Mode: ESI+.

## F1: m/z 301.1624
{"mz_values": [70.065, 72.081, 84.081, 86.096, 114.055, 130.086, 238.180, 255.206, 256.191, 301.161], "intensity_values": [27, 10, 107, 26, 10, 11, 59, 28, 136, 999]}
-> Fragments with one fitting formula: 130.086 C6H12NO2+, 114.055 C5H8NO2+, 86.096 C5H12N+, 84.081 C5H10N+, 72.081 C4H10N+, 70.065 C4H8N+. Possible markers: 86.096 (leucine or isoleucine immonium), 84.081 (lysine or pipecolate immonium), 70.065 (proline immonium). tR 165 s.

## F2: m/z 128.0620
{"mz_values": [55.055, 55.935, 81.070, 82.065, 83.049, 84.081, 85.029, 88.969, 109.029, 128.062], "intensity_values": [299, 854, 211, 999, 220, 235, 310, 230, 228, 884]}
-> Reads as inorganic or metal-containing ion. This scan alone may not settle the call. Confidence 0.78. tR 165 s.

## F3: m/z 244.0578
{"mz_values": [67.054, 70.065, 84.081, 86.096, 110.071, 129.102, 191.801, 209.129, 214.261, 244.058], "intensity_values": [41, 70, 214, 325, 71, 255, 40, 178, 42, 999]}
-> Ion formula probably C11H11NNaO4+. Another ion of the same compound would help confirm this. tR 165 s.

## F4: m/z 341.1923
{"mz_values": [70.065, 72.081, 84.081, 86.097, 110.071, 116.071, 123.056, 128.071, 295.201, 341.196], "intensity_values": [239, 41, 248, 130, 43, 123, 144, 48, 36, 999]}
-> Ranked ion formulas (unconfirmed): C14H25N6O4+ 0.17. Fragments with one fitting formula: 128.071 C6H10NO2+, 123.056 C6H7N2O+, 116.071 C5H10NO2+, 110.071 C5H8N3+, 86.097 C5H12N+, 84.081 C5H10N+, 72.081 C4H10N+, 70.065 C4H8N+. Possible markers: 110.071 (histidine immonium), 86.097 (leucine or isoleucine immonium), 84.081 (lysine or pipecolate immonium). tR 166 s.

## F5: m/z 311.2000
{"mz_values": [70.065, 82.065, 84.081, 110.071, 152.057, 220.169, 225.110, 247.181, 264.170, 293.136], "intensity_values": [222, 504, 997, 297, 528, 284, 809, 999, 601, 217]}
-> Fragments with one fitting formula: 110.071 C5H8N3+, 84.081 C5H10N+, 82.065 C5H8N+, 70.065 C4H8N+. Possible markers: 110.071 (histidine immonium), 84.081 (lysine or pipecolate immonium), 70.065 (proline immonium). tR 167 s.

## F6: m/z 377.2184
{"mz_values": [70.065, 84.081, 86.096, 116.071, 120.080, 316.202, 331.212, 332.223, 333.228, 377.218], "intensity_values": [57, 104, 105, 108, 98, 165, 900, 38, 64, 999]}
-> Ranked ion formulas (unconfirmed): C19H29N4O4+ 0.57. The first would be C19H28N4O4 as [M+H]+. If C19H29N4O4+: fragment formulas: 333.228 C18H29N4O2+, 331.212 C18H27N4O2+, 316.202 C18H26N3O2+, 120.080 C8H10N+, 116.071 C5H10NO2+, 86.096 C5H12N+, 84.081 C5H10N+, 70.065 C4H8N+. Losses from the precursor: CH2O2 to 331.212. tR 167 s.

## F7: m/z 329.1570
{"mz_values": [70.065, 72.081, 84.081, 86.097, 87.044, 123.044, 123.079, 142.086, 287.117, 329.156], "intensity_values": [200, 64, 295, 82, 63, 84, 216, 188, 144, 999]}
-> Fragments with one fitting formula: 142.086 C7H12NO2+, 123.044 C7H7O2+, 87.044 C4H7O2+, 86.097 C5H12N+, 84.081 C5H10N+, 72.081 C4H10N+, 70.065 C4H8N+. Possible markers: 86.097 (leucine or isoleucine immonium), 84.081 (lysine or pipecolate immonium), 70.065 (proline immonium). tR 168 s.

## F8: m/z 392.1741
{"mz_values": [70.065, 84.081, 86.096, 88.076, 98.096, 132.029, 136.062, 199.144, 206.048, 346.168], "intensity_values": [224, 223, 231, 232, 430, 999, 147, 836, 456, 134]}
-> Losses from the precursor: CH2O2 to 346.168. Fragments with one fitting formula: 136.062 C5H6N5+, 98.096 C6H12N+, 88.076 C4H10NO+, 86.096 C5H12N+, 84.081 C5H10N+, 70.065 C4H8N+. Possible markers: 86.096 (leucine or isoleucine immonium), 84.081 (lysine or pipecolate immonium), 70.065 (proline immonium). tR 168 s.

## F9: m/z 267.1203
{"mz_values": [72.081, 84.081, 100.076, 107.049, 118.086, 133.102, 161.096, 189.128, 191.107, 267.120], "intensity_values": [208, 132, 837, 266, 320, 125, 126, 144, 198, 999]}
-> Fragments with one fitting formula: 118.086 C5H12NO2+, 100.076 C5H10NO+, 84.081 C5H10N+, 72.081 C4H10N+. Possible markers: 84.081 (lysine or pipecolate immonium). tR 169 s.

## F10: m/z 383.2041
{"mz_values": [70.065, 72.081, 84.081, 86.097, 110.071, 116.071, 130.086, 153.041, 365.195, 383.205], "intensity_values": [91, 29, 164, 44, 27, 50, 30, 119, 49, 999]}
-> Ranked ion formulas (unconfirmed): C14H32N4O6P+ 0.54. The first would be C14H31N4O6P as [M+H]+. If C14H32N4O6P+: fragments: 365.195 C14H30N4O5P+, 153.041 C5H5N4O2+, 130.086 C6H12NO2+, 116.071 C5H10NO2+, 110.071 C5H8N3+, 86.097 C5H12N+, 84.081 C5H10N+, 72.081 C4H10N+, 70.065 C4H8N+. Losses from the precursor: H2O to 365.195. tR 169 s.

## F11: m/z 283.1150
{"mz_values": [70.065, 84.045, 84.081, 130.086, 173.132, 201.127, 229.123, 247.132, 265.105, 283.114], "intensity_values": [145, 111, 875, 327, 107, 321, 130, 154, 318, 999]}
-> Losses from the precursor: H2O to 265.105. Fragments with one fitting formula: 130.086 C6H12NO2+, 84.081 C5H10N+, 84.045 C4H6NO+, 70.065 C4H8N+. Possible markers: 84.081 (lysine or pipecolate immonium), 70.065 (proline immonium). tR 170 s.

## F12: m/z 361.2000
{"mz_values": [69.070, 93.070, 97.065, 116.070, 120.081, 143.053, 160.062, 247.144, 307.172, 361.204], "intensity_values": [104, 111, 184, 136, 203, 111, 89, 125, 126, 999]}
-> Fragments with one fitting formula: 160.062 C7H6N5+, 120.081 C8H10N+, 116.070 C5H10NO2+, 97.065 C6H9O+, 93.070 C7H9+, 69.070 C5H9+. Possible markers: 120.081 (phenylalanine immonium). tR 170 s.

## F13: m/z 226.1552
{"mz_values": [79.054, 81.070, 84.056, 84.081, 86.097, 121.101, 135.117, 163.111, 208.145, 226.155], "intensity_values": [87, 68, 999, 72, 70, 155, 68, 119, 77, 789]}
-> Ion C11H20N3O2+, likely [M+H]+ of C11H19N3O2; structure open. This scan alone may not settle the call. Confidence 0.75. tR 170 s.
Annotated peaks: 226.155 C11H20N3O2+ precursor; 208.145 C11H18N3O+ (loss of H2O); 135.117 C10H15+ (loss of CH5N3O2); 121.101 C9H13+; 86.097 C5H12N+; 84.081 C5H10N+; 84.056 C3H6N3+; 81.070 C6H9+; 79.054 C6H7+
Structure candidates for C11H19N3O2 [M+H]+, most likely first: 0.13 CC(C)=CCCC(C(=O)O)C1CNC(N)=N1; 0.03 CC1CCCC(C2CNC(N)=N2)C(=O)OC1; 0.84 not listed

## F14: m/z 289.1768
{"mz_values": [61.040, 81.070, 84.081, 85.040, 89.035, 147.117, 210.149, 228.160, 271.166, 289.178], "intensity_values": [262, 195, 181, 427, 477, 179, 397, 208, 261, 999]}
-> Losses from the precursor: H2O to 271.166. Fragments with one fitting formula: 147.117 C11H15+, 85.040 C3H5N2O+, 84.081 C5H10N+, 81.070 C6H9+. Possible markers: 84.081 (lysine or pipecolate immonium). tR 170 s.

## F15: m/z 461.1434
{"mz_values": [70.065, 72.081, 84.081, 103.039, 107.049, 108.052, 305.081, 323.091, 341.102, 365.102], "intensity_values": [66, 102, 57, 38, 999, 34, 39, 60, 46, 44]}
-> Ion formula probably C23H25O10+. Confidence 0.51. tR 171 s.
Annotated peaks: 365.102 C21H17O6+ (loss of C2H8O4); 341.102 C19H17O6+; 323.091 C19H15O5+; 107.049 C7H7O+

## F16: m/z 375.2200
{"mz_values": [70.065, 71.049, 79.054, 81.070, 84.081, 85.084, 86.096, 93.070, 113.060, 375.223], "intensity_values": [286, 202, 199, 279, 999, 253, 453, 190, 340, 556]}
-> Fragments with one fitting formula: 113.060 C6H9O2+, 93.070 C7H9+, 86.096 C5H12N+, 84.081 C5H10N+, 81.070 C6H9+, 79.054 C6H7+, 71.049 C4H7O+, 70.065 C4H8N+. Possible markers: 86.096 (leucine or isoleucine immonium), 84.081 (lysine or pipecolate immonium), 70.065 (proline immonium). tR 171 s.

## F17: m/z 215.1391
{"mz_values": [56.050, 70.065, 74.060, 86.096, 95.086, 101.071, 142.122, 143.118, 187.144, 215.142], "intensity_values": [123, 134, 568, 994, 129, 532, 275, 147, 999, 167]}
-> Ion C10H19N2O3+, likely [M+H]+ of C10H18N2O3; structure open. Confidence 0.75. tR 171 s.
Annotated peaks: 187.144 C9H19N2O2+ (loss of CO); 143.118 C7H15N2O+ (loss of C3H4O2); 142.122 C8H16NO+ (loss of C2H3NO2); 101.071 C4H9N2O+; 95.086 C7H11+; 86.096 C5H12N+; 74.060 C3H8NO+; 70.065 C4H8N+; 56.050 C3H6N+
Structure candidates, most likely first: 0.13 Thr-Ile, CCC(C)C(NC(=O)C(N)C(C)O)C(=O)O as [M+H-H2O]+; 0.09 CC(C)CC1NC(=O)C(C(C)O)NC1=O as [M+H]+; 0.07 3-butan-2-yl-6-(1-hydroxyethyl)piperazine-2,5-dione, CCC(C)C1NC(=O)C(C(C)O)NC1=O as [M+H]+ (in silico); 0.71 not listed

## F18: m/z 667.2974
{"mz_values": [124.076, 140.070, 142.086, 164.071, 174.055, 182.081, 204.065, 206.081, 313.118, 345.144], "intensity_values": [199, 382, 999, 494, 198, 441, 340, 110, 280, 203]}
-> Fragments with one fitting formula: 142.086 C7H12NO2+, 140.070 C7H10NO2+, 124.076 C7H10NO+. tR 172 s.

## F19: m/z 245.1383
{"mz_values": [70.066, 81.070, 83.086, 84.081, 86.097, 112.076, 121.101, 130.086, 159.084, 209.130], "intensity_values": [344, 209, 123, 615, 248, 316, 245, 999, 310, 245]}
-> Losses from the precursor: C6H10O5 to 83.086. Fragments with one fitting formula: 121.101 C9H13+, 112.076 C6H10NO+, 86.097 C5H12N+, 84.081 C5H10N+, 83.086 C6H11+, 81.070 C6H9+, 70.066 C4H8N+. Possible markers: 86.097 (leucine or isoleucine immonium), 84.081 (lysine or pipecolate immonium), 70.066 (proline immonium). tR 172 s.

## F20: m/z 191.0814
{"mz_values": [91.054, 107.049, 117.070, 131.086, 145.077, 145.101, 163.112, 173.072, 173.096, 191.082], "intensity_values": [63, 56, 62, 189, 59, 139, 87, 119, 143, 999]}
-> Ion formula probably C10H11N2O2+. Possibly formed in the source. tR 173 s.

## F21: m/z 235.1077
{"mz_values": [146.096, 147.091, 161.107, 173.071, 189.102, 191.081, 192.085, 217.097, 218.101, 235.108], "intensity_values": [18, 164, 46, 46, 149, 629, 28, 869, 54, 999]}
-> [M+H]+ of C12H14N2O3; best candidate, uncertain: 4-(2-hydroxyethyl)-6,7-dimethyl-1H-quinoxaline-2,3-dione, Cc1cc2[nH]c(=O)c(=O)n(CCO)c2cc1C. Confidence 0.56. tR 174 s.
Annotated peaks: 235.108 C12H15N2O3+ precursor; 217.097 C12H13N2O2+ (loss of H2O); 191.081 C10H11N2O2+ (loss of C2H4O); 189.102 C11H13N2O+ (loss of CH2O2); 173.071 C10H9N2O+ (loss of C2H6O2); 161.107 C10H13N2+ (loss of C2H2O3); 147.091 C9H11N2+ (loss of C3H4O3)
Structure candidates for C12H14N2O3 [M+H]+, most likely first: 0.56 4-(2-hydroxyethyl)-6,7-dimethyl-1H-quinoxaline-2,3-dione, Cc1cc2[nH]c(=O)c(=O)n(CCO)c2cc1C; 0.44 not listed

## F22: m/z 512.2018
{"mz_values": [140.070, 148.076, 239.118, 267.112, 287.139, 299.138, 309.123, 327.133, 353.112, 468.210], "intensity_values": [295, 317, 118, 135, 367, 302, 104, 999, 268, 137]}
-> Ion formula probably C26H30N3O8+. Confidence 0.75. tR 174 s.
Annotated peaks: 353.112 C19H17N2O5+; 327.133 C18H19N2O4+; 309.123 C18H17N2O3+; 299.138 C17H19N2O3+; 287.139 C16H19N2O3+; 267.112 C16H15N2O2+; 239.118 C15H15N2O+; 148.076 C9H10NO+; 140.070 C7H10NO2+

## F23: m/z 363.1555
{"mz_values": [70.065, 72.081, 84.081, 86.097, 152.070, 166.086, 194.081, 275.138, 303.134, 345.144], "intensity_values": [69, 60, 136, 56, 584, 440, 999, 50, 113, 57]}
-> Ion C18H23N2O6+, likely [M+H]+ of C18H22N2O6; structure open. Confidence 0.78. tR 175 s.
Annotated peaks: 345.144 C18H21N2O5+ (loss of H2O); 303.134 C16H19N2O4+ (loss of C2H4O2); 275.138 C15H19N2O3+ (loss of C3H4O3); 194.081 C10H12NO3+; 166.086 C9H12NO2+; 152.070 C8H10NO2+; 86.097 C5H12N+; 84.081 C5H10N+; 72.081 C4H10N+; 70.065 C4H8N+

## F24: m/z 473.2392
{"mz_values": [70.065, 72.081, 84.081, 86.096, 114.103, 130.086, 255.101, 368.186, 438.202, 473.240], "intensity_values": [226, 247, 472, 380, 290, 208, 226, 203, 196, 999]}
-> Ion formula probably C24H33N4O6+. This scan alone may not settle the call. Confidence 0.69. tR 175 s.
Annotated peaks: 473.240 C24H33N4O6+ precursor; 438.202 C24H28N3O5+ (loss of H2O + NH3); 368.186 C22H26NO4+; 255.101 C16H15O3+; 130.086 C6H12NO2+; 114.103 C5H12N3+; 86.096 C5H12N+; 84.081 C5H10N+; 72.081 C4H10N+; 70.065 C4H8N+

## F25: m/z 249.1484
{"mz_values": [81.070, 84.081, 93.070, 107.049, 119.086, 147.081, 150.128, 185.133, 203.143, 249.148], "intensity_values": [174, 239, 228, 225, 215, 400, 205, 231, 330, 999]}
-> Losses from the precursor: CH2O2 to 203.143, CH2O2 + H2O to 185.133. Fragments with one fitting formula: 119.086 C9H11+, 107.049 C7H7O+, 93.070 C7H9+, 84.081 C5H10N+, 81.070 C6H9+. Possible markers: 84.081 (lysine or pipecolate immonium). tR 176 s.

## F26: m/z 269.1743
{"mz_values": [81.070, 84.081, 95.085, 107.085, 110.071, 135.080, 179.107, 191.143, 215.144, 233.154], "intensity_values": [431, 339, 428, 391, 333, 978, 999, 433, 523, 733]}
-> Losses from the precursor: 2 H2O to 233.154, 3 H2O to 215.144. Fragments with one fitting formula: 135.080 C9H11O+, 110.071 C5H8N3+, 107.085 C8H11+, 95.085 C7H11+, 84.081 C5H10N+, 81.070 C6H9+. Possible markers: 110.071 (histidine immonium), 84.081 (lysine or pipecolate immonium). tR 176 s.

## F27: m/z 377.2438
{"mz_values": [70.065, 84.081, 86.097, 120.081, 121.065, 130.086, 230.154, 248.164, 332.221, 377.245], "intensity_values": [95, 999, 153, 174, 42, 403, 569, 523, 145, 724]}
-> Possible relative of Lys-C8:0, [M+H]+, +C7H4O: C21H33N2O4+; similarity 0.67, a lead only. Ranked ion formulas (unconfirmed): C21H33N2O4+ 0.30. Fragments with one fitting formula: 130.086 C6H12NO2+, 120.081 C8H10N+, 86.097 C5H12N+, 84.081 C5H10N+, 70.065 C4H8N+. Possible markers: 120.081 (phenylalanine immonium), 86.097 (leucine or isoleucine immonium), 84.081 (lysine or pipecolate immonium). tR 176 s.

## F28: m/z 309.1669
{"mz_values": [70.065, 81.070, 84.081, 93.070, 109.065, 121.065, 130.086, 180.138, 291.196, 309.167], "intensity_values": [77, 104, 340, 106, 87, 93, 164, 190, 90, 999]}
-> Fragments with one fitting formula: 130.086 C6H12NO2+, 109.065 C7H9O+, 93.070 C7H9+, 84.081 C5H10N+, 81.070 C6H9+, 70.065 C4H8N+. Possible markers: 84.081 (lysine or pipecolate immonium), 70.065 (proline immonium). tR 177 s.

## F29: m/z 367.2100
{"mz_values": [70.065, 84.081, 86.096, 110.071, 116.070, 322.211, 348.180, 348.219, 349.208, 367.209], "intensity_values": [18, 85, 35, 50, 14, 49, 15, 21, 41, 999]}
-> Fragments with one fitting formula: 116.070 C5H10NO2+, 110.071 C5H8N3+, 86.096 C5H12N+, 84.081 C5H10N+, 70.065 C4H8N+. Possible markers: 110.071 (histidine immonium), 86.096 (leucine or isoleucine immonium), 84.081 (lysine or pipecolate immonium). tR 177 s.

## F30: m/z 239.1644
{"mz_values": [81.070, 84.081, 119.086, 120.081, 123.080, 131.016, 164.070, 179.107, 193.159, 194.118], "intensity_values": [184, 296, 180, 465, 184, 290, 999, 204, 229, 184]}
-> Losses from the precursor: CH2O2 to 193.159. Fragments with one fitting formula: 123.080 C8H11O+, 119.086 C9H11+, 81.070 C6H9+. tR 177 s.

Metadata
Species: Mus musculus
MS platform: Q Exactive
Sample metadata: latitude and longitude as deposited: 42.06 N, 87.67 W; extract: methanol-water (1:1); method: C18 reverse phase, positive mode, Q Exactive; treatment: BBS (control); strain: C57BL/6N; time: post stress; material: stool; sleep: sleep deprivation
Study: ONR Primary - Stool
Tags: sleep, GNPS, ONR, Stool, Metabolomics
